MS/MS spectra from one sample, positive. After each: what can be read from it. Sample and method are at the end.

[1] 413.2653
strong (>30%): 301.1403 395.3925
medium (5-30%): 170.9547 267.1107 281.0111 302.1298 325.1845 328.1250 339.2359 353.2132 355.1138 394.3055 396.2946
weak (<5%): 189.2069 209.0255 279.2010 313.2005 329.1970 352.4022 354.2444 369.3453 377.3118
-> Ion formula probably C24H38NaO4+. It comes off at 79.6 min.
Annotated peaks: 301.1403: C16H22NaO4+
Structure candidates for C24H38O4 [M+Na]+, most likely first: Diisooctyl phthalate, CC(C)CCCCCOC(=O)c1ccccc1C(=O)OCCCCCC(C)C 7%; Dioctyl Phthalate, CCCCCCCCOC(=O)c1ccccc1C(=O)OCCCCCCCC 5%; not listed 88%

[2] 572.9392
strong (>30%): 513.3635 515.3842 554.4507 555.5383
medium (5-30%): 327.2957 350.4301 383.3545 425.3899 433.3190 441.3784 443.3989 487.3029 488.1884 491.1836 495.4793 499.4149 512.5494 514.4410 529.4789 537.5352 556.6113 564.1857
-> Reads as inorganic or metal-containing ion. This scan alone may not settle the call. It comes off at 80.4 min.

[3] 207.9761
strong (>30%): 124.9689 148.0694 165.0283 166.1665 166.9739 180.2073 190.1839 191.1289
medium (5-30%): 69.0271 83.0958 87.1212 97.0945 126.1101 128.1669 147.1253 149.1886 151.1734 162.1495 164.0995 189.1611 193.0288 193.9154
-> Unassigned. It comes off at 80.6 min.

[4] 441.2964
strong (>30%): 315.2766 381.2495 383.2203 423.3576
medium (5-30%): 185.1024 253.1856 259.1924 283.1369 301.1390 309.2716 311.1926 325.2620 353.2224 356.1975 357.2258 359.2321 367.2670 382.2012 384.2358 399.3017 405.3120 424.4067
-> Ion formula probably C26H42NaO4+. Another ion of the same compound would help confirm this. It comes off at 80.7 min.

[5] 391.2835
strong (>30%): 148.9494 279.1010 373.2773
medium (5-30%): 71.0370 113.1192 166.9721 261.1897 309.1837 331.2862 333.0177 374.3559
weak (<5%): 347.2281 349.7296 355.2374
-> Ion formula probably C24H39O4+. Much of the strong signal is not assigned to this ion. It comes off at 80.9 min.

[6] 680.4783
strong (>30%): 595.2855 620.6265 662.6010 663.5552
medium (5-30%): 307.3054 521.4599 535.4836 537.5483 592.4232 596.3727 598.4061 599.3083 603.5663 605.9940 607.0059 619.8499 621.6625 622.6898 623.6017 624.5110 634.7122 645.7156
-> Ion formula probably C42H67NO4P+. Another ion of the same compound would help confirm this. Much of the strong signal is not assigned to this ion. It comes off at 81.4 min.

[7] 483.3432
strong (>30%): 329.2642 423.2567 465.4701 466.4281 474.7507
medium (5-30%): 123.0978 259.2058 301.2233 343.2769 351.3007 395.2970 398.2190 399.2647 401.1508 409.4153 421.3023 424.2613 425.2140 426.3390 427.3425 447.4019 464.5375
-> Ion formula C29H48NaO4+; adduct and structure open. Another ion of the same compound would help confirm this. It comes off at 81.8 min.

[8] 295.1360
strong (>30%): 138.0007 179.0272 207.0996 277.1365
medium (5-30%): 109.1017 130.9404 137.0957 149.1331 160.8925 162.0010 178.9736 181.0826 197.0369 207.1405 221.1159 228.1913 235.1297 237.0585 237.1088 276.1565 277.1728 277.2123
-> Fragments with one fitting formula: 149.1331 C11H17+, 109.1017 C8H13+. It comes off at 82.2 min.

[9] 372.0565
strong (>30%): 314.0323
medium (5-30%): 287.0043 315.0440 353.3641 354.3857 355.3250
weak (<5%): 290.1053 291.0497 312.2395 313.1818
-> Unknown. It comes off at 82.5 min.

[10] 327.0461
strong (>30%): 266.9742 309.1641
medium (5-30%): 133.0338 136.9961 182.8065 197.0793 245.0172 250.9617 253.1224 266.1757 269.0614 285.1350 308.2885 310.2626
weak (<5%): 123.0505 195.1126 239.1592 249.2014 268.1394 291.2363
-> Ion formula probably C13H15N2O4S2+. This scan alone may not settle the call. Much of the strong signal is not assigned to this ion. It comes off at 82.8 min.

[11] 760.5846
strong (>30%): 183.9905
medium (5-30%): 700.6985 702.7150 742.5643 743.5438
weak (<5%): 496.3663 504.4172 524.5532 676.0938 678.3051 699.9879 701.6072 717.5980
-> Ion formula probably C42H83NO8P+. It comes off at 82.8 min.

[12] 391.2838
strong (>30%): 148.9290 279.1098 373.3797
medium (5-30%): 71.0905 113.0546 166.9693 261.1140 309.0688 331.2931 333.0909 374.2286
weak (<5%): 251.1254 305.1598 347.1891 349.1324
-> Ion formula probably C24H39O4+. This scan alone may not settle the call. Much of the strong signal is not assigned to this ion. It comes off at 83.0 min.

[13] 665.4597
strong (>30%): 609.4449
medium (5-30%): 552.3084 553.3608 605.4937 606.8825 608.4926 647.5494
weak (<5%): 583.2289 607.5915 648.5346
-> [M+H]+ of C42H63O4P; best candidate, uncertain: Tris(2,4-di-tert-butylphenyl)phosphate, CC(C)(C)c1ccc(OP(=O)(Oc2ccc(C(C)(C)C)cc2C(C)(C)C)Oc2ccc(C(C)(C)C)cc2C(C)(C)C)c(C(C)(C)C)c1. What was isolated is the M+2 isotope of that ion. It comes off at 83.1 min.

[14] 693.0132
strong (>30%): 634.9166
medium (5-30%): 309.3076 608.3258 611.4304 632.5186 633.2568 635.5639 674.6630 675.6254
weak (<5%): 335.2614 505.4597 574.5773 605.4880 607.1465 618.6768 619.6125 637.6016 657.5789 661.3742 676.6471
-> Reads as inorganic or metal-containing ion. This scan alone may not settle the call. It comes off at 83.4 min.

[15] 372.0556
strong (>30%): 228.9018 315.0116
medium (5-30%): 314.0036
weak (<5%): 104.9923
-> Reads as inorganic or metal-containing ion. This scan alone may not settle the call. It comes off at 83.8 min.

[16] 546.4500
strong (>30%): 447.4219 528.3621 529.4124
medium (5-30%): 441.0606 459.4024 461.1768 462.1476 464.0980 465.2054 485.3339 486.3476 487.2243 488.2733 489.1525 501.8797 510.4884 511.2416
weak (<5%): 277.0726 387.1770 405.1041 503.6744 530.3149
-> Ion formula probably C34H60NO4+. It comes off at 84.2 min.

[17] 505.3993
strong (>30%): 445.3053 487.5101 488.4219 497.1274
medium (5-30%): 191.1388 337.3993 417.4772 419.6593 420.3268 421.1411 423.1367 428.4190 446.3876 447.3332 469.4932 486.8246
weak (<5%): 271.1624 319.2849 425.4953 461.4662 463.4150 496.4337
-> Ion formula probably C30H53N2O4+. This scan alone may not settle the call. It comes off at 84.4 min.

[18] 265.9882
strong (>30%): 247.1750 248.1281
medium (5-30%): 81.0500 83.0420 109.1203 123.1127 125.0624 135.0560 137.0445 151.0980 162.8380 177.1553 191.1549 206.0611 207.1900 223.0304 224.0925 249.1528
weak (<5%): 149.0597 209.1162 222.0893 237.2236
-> Reads as inorganic or metal-containing ion. This scan alone may not settle the call. It comes off at 84.9 min.

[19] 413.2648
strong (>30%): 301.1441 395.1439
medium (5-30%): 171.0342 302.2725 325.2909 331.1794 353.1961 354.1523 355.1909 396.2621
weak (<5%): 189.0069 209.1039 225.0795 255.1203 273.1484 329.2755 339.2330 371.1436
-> Ion formula probably C24H38NaO4+. It comes off at 85.1 min.

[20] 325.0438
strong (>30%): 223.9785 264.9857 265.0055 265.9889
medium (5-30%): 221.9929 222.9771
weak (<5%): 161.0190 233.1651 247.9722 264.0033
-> Probably not a sample metabolite as such: calcium adduct ion, CaC16H15NO2S+. It comes off at 85.1 min.

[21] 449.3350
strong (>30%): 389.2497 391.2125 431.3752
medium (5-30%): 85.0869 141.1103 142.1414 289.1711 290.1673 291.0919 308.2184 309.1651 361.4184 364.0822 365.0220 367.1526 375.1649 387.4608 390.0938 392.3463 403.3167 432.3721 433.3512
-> Ion formula probably C26H45N2O4+. This scan alone may not settle the call. Much of the strong signal is not assigned to this ion. It comes off at 85.2 min.

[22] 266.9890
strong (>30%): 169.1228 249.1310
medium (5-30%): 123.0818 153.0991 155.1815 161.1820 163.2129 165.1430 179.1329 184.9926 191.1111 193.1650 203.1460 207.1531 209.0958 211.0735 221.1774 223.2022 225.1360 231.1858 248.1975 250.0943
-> Reads as inorganic or metal-containing ion. This scan alone may not settle the call. It comes off at 86.1 min.

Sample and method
Sample origin: Homo sapiens
Mass spectrometer: LTQ Orbitrap Velos
Preparation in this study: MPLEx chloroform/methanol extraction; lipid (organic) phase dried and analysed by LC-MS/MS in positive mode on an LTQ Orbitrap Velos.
Time: 24 hours
Material: Calu-3 2B4 cells
Method: lipidomics, positive mode
Treatment: MERS-CoV expressing RFP infection
Data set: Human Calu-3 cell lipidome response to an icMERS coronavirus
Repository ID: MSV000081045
